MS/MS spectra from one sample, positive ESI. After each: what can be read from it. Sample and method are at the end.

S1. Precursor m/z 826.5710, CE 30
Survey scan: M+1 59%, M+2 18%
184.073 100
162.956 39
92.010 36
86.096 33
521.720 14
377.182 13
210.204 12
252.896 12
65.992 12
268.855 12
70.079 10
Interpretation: Probably PC 36:1, C44H86NO8P, as [M+K]+. This ion alone may not settle the call. (p = 0.89). Elutes at 20.8 min.
Annotated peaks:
- 162.956: C2H5KO4P+
- 86.096: C5H12N+

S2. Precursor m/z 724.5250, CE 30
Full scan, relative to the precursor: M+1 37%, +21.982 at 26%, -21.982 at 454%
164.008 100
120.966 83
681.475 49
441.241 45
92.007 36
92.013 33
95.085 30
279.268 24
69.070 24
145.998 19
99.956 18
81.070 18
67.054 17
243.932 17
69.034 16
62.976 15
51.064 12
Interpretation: C39H76NNaO7P+; most likely C39H76NO7P as [M+Na]+. No structure assigned. Likely class: Glycerophospholipids. (p = 0.81). Elutes at 20.7 min.
Annotated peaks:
- 279.268: C19H35O+
- 164.008: C2H8NNaO4P+
- 145.998: C2H6NNaO3P+
- 95.085: C7H11+
- 81.070: C6H9+
- 69.070: C5H9+
- 69.034: C4H5O+
- 67.054: C5H7+

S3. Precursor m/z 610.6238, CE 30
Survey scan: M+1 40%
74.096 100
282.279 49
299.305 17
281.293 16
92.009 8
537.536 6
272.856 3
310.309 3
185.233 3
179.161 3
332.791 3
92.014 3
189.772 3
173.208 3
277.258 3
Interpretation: Ranked ion formulas (unconfirmed): C38H80N3O2+ (score 0.70, explains 50%). Top candidate: [M+H]+ of C38H79N3O2. Assuming C38H80N3O2+: fragments: 299.305 C18H39N2O+, 282.279 C18H36NO+, 74.096 C4H12N+. Elutes at 20.6 min.

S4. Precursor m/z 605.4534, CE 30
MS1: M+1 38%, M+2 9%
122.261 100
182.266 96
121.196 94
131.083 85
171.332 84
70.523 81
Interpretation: Composition C35H66KO5+; not identified further. This ion alone may not settle the call. Some main peaks are unassigned, so the spectrum may be mixed. Elutes at 20.8 min.

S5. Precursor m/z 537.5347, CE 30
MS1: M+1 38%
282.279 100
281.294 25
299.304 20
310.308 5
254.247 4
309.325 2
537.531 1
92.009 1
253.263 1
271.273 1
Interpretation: Tentatively N-[2-(hexadecanoylamino)ethyl]hexadecanamide, CCCCCCCCCCCCCCCC(=O)NCCNC(=O)CCCCCCCCCCCCCCC or a related isomer (C34H68N2O2, [M+H]+). (p = 0.57). Elutes at 20.6 min.
Annotated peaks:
- 537.531: precursor
- 282.279: C18H36NO+
- 281.294: C18H37N2+
- 254.247: C16H32NO+
Ranked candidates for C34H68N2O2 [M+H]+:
- N-[2-(hexadecanoylamino)ethyl]hexadecanamide, CCCCCCCCCCCCCCCC(=O)NCCNC(=O)CCCCCCCCCCCCCCC (0.57)
- CCCCCCCCCCCCCCCCCC(=O)NCCNC(=O)CCCCCCCCCCCCC (in silico) (0.04)
- something else (0.39)

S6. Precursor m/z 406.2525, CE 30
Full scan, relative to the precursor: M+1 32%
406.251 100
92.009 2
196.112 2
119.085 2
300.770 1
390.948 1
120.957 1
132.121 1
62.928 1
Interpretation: Best ion formula, uncertain: C30H32N+. Elutes at 20.7 min.

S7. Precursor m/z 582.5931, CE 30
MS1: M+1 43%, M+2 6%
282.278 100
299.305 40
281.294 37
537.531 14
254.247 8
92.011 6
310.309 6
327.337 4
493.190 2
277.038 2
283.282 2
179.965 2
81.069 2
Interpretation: Tentatively N-[2-(hexadecanoylamino)ethyl]octadecanamide, CCCCCCCCCCCCCCCCCC(=O)NCCNC(=O)CCCCCCCCCCCCCCC or a related isomer (C36H72N2O2, [M+NH4]+). (p = 0.64). Elutes at 20.6 min.
Annotated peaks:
- 327.337: C20H43N2O+
- 310.309: C20H40NO+
- 299.305: C18H39N2O+
- 282.278: C18H36NO+
- 281.294: C18H37N2+
- 254.247: C16H32NO+
Ranked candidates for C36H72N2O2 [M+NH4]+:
- N-[2-(hexadecanoylamino)ethyl]octadecanamide, CCCCCCCCCCCCCCCCCC(=O)NCCNC(=O)CCCCCCCCCCCCCCC (0.64)
- something else (0.36)

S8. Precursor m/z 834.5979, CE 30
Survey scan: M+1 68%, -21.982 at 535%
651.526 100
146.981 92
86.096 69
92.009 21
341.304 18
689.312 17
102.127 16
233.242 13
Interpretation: C46H86NNaO8P+; most likely C46H86NO8P as [M+Na]+. No structure assigned. Likely class: Glycerophospholipids. This scan alone may not settle the call. (p = 0.78). Elutes at 20.6 min.
Annotated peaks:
- 341.304: C21H41O3+
- 146.981: C2H5NaO4P+
- 102.127: C6H16N+
- 86.096: C5H12N+

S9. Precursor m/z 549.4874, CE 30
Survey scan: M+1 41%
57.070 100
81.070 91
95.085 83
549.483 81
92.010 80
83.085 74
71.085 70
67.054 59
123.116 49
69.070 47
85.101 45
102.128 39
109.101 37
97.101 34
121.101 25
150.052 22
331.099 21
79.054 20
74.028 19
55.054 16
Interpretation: By mass alone: 123.116 C9H15+, 121.101 C9H13+, 109.101 C8H13+, 102.128 C6H16N+, 97.101 C7H13+, 95.085 C7H11+, 85.101 C6H13+, 83.085 C6H11+, 81.070 C6H9+, 79.054 C6H7+, 71.085 C5H11+, 69.070 C5H9+, 67.054 C5H7+, 57.070 C4H9+, 55.054 C4H7+. Elutes at 20.8 min.

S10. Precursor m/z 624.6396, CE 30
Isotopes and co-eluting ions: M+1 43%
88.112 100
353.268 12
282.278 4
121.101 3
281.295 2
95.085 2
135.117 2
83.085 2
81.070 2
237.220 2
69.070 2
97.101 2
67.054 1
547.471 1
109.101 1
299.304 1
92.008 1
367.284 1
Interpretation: By mass alone: 88.112 C5H14N+. Ranked ion formulas (unconfirmed): C39H82N3O2+ (score 0.51, explains 80%). Elutes at 20.6 min.

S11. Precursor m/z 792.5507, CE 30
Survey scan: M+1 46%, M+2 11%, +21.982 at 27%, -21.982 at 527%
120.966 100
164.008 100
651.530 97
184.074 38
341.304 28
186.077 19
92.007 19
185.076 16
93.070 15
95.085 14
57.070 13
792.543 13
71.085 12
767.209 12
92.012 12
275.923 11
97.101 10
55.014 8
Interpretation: Composition C43H80NNaO8P+; not identified further. (p = 0.91). Elutes at 20.9 min.
Annotated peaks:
- 792.543: precursor
- 651.530: C41H72NaO4+
- 341.304: C21H41O3+
- 164.008: C2H8NNaO4P+
- 97.101: C7H13+
- 95.085: C7H11+
- 93.070: C7H9+
- 71.085: C5H11+
- 57.070: C4H9+

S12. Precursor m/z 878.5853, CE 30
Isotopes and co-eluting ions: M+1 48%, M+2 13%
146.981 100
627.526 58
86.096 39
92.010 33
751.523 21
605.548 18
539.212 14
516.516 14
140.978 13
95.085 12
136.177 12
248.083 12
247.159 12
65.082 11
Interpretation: By mass alone: 95.085 C7H11+, 86.096 C5H12N+. Commonly read as 86.096 (leucine or isoleucine immonium), though other structures fit. Elutes at 20.8 min.

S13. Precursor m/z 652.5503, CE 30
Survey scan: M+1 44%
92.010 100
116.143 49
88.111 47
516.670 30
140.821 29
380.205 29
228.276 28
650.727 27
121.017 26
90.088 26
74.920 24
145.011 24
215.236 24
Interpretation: By mass alone: 116.143 C7H18N+, 88.111 C5H14N+. Ranked ion formulas (unconfirmed): C39H74NO6+ (score 0.40, explains 32%). Elutes at 20.6 min.

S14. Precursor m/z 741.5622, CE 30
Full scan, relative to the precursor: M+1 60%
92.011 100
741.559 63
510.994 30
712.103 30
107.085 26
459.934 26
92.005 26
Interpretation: Best ion formula, uncertain: C44H78NaO7+. Elutes at 20.6 min.
Annotated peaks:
- 741.559: precursor
- 107.085: C8H11+

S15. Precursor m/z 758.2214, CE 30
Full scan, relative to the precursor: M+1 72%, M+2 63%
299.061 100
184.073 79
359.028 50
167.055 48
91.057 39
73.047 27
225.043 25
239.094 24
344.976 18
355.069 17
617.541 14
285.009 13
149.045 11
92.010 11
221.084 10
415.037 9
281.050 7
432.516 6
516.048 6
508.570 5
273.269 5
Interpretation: Likely siloxane background ion. (p = 0.95). Elutes at 20.7 min.

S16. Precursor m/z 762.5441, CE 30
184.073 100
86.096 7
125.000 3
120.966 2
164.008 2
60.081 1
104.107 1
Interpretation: Tentatively the lipid PC O-36:7 (C44H76NO7P, [M+H]+). (p = 0.64) The spectrum may be mixed. Elutes at 20.7 min.
Annotated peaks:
- 184.073: C5H15NO4P+
- 86.096: C5H12N+

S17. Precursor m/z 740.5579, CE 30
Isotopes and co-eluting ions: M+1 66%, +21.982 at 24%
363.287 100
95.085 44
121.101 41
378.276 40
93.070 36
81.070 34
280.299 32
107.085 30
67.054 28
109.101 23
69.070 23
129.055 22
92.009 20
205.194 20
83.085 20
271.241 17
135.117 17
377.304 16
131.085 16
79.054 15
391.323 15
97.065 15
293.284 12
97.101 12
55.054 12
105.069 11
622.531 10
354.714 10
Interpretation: Composition C42H79NO7P+; not identified further. Likely class: Glycerophospholipids. (p = 0.97). Elutes at 20.7 min.
Annotated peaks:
- 622.531: C38H73NO3P+
- 391.323: C28H41N+•
- 378.276: C19H41NO4P+
- 377.304: C24H41O3+
- 293.284: C20H37O+
- 280.299: C19H38N+
- 271.241: C20H31+
- 205.194: C15H25+
- 135.117: C10H15+
- 131.085: C10H11+
- 129.055: C6H9O3+
- 121.101: C9H13+
- 109.101: C8H13+
- 107.085: C8H11+
- 105.069: C8H9+
- 97.101: C7H13+
- 97.065: C6H9O+
- 95.085: C7H11+
- 93.070: C7H9+
- 83.085: C6H11+
- 81.070: C6H9+
- 79.054: C6H7+
- 69.070: C5H9+
- 67.054: C5H7+
- 55.054: C4H7+

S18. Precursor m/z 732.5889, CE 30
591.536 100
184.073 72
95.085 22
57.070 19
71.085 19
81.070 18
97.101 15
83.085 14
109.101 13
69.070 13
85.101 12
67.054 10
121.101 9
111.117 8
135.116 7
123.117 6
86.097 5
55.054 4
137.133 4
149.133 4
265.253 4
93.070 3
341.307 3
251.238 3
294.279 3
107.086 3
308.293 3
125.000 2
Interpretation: C41H83NO7P+; most likely C41H82NO7P as [M+H]+. No structure assigned. (p = 0.71) The spectrum may be mixed. Elutes at 20.7 min.
Annotated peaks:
- 184.073: C5H15NO4P+
- 149.133: C11H17+
- 137.133: C10H17+
- 135.116: C10H15+
- 123.117: C9H15+
- 121.101: C9H13+
- 111.117: C8H15+
- 109.101: C8H13+
- 97.101: C7H13+
- 95.085: C7H11+
- 86.097: C5H12N+
- 85.101: C6H13+
- 83.085: C6H11+
- 81.070: C6H9+
- 71.085: C5H11+
- 69.070: C5H9+
- 67.054: C5H7+
- 57.070: C4H9+
- 55.054: C4H7+

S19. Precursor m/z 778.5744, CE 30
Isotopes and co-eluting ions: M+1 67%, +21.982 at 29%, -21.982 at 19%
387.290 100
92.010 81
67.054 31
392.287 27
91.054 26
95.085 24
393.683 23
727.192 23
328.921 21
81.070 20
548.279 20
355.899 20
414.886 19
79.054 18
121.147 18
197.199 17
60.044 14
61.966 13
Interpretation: Best ion formula, uncertain: C45H81NO7P+. (p = 0.51). Elutes at 20.7 min.
Annotated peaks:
- 387.290: C25H39O3+
- 95.085: C7H11+
- 91.054: C7H7+
- 81.070: C6H9+
- 79.054: C6H7+
- 67.054: C5H7+
- 60.044: C2H6NO+

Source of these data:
Sample origin: Mus musculus
MS platform: Thermo Q Exactive Orbitrap
Strain: 3T3-L1
Dose: 100 uM
Material: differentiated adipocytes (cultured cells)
Treatment: branched-chain fatty acid mix (iso-FA 16:0, iso-FA 17:0, anteiso-FA 17:0)
Time: 96 h
Genotype: wild type
Dataset: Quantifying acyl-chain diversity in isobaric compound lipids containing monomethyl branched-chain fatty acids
